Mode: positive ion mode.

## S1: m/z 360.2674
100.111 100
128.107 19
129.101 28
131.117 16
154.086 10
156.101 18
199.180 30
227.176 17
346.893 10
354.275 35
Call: By mass alone: 100.111 C6H14N+. Observed at 379 s.

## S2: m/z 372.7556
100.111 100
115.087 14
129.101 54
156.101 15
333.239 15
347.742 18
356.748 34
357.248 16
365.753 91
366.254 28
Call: By mass alone: 115.087 C5H11N2O+, 100.111 C6H14N+. Observed at 444 s.

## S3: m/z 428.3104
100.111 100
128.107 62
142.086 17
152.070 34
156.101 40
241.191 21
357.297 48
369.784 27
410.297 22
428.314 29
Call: By mass alone: 100.111 C6H14N+. Observed at 388 s.

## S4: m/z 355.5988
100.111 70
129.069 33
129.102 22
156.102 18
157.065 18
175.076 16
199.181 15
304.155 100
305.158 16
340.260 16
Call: By mass alone: 100.111 C6H14N+. Observed at 386 s.

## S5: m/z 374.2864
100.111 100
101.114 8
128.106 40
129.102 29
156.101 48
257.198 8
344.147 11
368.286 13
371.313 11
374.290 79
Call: By mass alone: 100.111 C6H14N+. Ranked ion formulas (unconfirmed): C20H40NO5+ (score 0.43, explains 51%). Observed at 386 s.

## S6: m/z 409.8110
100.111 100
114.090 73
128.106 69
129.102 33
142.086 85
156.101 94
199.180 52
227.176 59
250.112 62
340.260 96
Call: By mass alone: 100.111 C6H14N+. Observed at 391 s.

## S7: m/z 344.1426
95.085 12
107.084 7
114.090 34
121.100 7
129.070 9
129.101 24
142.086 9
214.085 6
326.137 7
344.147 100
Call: Unknown. Observed at 431 s.

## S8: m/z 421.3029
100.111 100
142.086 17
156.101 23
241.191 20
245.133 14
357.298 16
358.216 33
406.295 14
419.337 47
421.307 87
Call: By mass alone: 100.111 C6H14N+. Observed at 380 s.

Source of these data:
Sample origin: Photorhabdus or Xenorhabdus
MS platform: impact
Preparation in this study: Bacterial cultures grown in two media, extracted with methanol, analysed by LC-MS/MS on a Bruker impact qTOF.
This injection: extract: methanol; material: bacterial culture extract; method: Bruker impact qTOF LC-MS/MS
Data set: PhotoXeno Thai screen
